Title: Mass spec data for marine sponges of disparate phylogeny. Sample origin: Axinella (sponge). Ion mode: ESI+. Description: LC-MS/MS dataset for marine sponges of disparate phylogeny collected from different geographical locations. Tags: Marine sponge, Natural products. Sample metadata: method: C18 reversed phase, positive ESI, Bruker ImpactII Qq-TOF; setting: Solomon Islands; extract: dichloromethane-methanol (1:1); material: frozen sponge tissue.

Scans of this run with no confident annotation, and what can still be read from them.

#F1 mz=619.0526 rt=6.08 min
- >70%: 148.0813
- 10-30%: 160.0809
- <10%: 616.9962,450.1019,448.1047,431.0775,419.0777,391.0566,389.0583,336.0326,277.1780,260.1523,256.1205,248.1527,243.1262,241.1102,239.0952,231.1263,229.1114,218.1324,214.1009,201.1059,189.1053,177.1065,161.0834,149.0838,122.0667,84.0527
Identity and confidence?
C22H25Br2N10O2+; most likely C22H24Br2N10O2 as [M+H]+. No structure assigned. This scan alone may not settle the call.
Ranked candidates for C22H24Br2N10O2 [M+H]+: Sceptrin, N=c1[nH]cc(C2C(CNC(=O)c3cc(Br)c[nH]3)C(CNC(=O)c3cc(Br)c[nH]3)C2c2c[nH]c(=N)[nH]2)[nH]1, p=0.32; Ageliferin, Nc1nc(C2c3[nH]c(N)nc3CC(CNC(=O)c3cc(Br)c[nH]3)C2CNC(=O)c2cc(Br)c[nH]2)c[nH]1, p=0.22; Nc1ncc(C(CCNC(=O)c2cc(Br)c[nH]2)c2[nH]c(N)nc2C=CCNC(=O)c2cc(Br)c[nH]2)[nH]1, p=0.07; none of these, p=0.39

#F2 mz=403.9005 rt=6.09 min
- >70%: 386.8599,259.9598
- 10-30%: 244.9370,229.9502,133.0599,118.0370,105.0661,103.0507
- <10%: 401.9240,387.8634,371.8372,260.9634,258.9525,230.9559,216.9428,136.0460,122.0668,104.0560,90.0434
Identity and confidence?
Reads as inorganic or metal-containing ion. This scan alone may not settle the call.

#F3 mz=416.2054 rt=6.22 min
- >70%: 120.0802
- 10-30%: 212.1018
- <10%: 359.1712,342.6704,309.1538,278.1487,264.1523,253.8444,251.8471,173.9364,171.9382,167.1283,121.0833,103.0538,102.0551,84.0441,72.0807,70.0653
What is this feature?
Small ions: 120.0802 C8H10N+, 102.0551 C4H8NO2+.

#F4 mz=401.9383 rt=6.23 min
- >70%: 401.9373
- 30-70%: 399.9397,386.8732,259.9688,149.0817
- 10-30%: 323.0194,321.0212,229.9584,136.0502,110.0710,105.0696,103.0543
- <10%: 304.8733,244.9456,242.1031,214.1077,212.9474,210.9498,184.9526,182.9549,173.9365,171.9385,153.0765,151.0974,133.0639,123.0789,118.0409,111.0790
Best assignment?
Small ions: 110.0710 C5H8N3+, 105.0696 C8H9+, 103.0543 C8H7+.

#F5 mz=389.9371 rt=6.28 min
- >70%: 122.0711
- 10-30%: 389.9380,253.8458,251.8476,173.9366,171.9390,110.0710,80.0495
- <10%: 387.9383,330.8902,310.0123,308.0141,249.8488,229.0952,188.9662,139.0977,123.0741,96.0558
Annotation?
Small ions: 139.0977 C6H11N4+, 122.0711 C6H8N3+, 110.0710 C5H8N3+, 80.0495 C5H6N+.

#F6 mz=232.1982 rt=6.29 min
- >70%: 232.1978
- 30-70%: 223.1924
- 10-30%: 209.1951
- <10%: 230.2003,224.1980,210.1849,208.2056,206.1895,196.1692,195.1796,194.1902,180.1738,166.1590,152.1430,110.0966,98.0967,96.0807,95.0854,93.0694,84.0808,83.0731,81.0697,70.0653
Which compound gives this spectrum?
Unknown.

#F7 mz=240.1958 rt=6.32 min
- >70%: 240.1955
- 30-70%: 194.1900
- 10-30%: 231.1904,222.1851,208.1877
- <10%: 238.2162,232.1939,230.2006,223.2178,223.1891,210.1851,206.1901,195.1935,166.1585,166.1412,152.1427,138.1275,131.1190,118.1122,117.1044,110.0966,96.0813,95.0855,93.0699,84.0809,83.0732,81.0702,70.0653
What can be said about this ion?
Tentative composition C14H26NO2+.
Peak formulas, by exact mass: m/z 70.0653 C4H8N+; m/z 81.0702 C6H9+; m/z 84.0809 C5H10N+; m/z 95.0855 C7H11+; m/z 96.0813 C6H10N+; m/z 110.0966 C7H12N+; m/z 166.1585 C11H20N+ (loss of C3H6O2); m/z 194.1900 C13H24N+ (loss of CH2O2); m/z 222.1851 C14H24NO+ (loss of H2O); m/z 240.1955 precursor

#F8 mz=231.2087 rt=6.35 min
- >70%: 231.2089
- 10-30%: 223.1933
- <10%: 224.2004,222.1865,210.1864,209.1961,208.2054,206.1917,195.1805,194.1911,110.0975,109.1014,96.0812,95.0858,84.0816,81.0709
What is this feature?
Small ions: 109.1014 C8H13+, 95.0858 C7H11+, 84.0816 C5H10N+, 81.0709 C6H9+.

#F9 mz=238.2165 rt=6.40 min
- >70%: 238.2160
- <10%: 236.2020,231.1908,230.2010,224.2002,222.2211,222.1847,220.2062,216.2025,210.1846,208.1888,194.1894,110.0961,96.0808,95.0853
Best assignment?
C15H28NO+; most likely C15H27NO as [M+H]+. No structure assigned.

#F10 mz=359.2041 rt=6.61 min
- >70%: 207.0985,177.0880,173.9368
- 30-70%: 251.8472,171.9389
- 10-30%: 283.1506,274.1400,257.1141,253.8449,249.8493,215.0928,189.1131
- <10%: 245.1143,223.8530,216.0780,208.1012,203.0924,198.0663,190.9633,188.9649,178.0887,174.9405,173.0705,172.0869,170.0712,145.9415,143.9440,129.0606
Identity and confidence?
Composition C14H27N6O5+; not identified further. Class: Organonitrogen compounds. This scan alone may not settle the call.
Ranked candidates for C14H28N6O6 [M+H-H2O]+: COCN(CO)c1nc(N(COC)COC)nc(N(COC)COC)n1, p=0.30; none of these, p=0.70
Peak formulas, by exact mass: m/z 170.0712 C10H8N3+; m/z 172.0869 C10H10N3+; m/z 173.0705 C10H9N2O+; m/z 198.0663 C11H8N3O+; m/z 203.0924 C9H15O5+; m/z 207.0985 C7H15N2O5+; m/z 216.0780 C11H10N3O2+; m/z 274.1400 C11H20N3O5+ (loss of C3H7N3); m/z 283.1506 C11H19N6O3+ (loss of C3H8O2)

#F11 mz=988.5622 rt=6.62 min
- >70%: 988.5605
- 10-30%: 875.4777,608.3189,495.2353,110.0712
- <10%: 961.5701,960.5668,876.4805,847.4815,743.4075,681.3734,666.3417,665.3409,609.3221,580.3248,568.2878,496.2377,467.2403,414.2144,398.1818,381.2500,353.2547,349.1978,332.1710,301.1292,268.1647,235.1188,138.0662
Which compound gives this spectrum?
C50H74N11O10+; most likely C50H73N11O10 as [M+H]+. No structure assigned.
Peak formulas, by exact mass: m/z 110.0712 C5H8N3+; m/z 138.0662 C6H8N3O+; m/z 960.5668 C49H74N11O9+ (loss of CO); m/z 988.5605 precursor

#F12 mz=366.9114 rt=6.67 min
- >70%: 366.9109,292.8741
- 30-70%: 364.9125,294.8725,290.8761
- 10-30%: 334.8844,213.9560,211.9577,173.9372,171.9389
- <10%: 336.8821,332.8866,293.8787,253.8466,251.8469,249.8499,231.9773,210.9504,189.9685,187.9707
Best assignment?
Reads as inorganic or metal-containing ion.

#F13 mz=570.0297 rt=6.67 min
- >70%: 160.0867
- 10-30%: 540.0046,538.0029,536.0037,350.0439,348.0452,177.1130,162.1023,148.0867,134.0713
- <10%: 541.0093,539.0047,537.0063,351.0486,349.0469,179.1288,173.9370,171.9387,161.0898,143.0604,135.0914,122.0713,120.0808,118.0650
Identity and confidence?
Mass differences fit CH4O to 538.0029. Small ions: 162.1023 C9H12N3+, 160.0867 C9H10N3+, 148.0867 C8H10N3+, 135.0914 C8H11N2+, 134.0713 C7H8N3+.

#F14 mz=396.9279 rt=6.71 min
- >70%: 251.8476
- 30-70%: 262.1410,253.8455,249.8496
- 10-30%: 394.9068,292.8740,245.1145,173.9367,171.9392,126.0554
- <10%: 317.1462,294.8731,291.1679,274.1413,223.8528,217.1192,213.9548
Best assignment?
Reads as inorganic or metal-containing ion.

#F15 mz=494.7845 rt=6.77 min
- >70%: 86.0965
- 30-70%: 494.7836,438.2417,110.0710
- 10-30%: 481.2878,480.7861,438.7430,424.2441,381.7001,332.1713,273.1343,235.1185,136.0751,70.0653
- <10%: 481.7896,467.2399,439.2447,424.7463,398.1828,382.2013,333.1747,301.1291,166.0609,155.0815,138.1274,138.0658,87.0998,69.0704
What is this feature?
Small ions: 138.1274 C9H16N+, 110.0710 C5H8N3+, 86.0965 C5H12N+, 70.0653 C4H8N+.
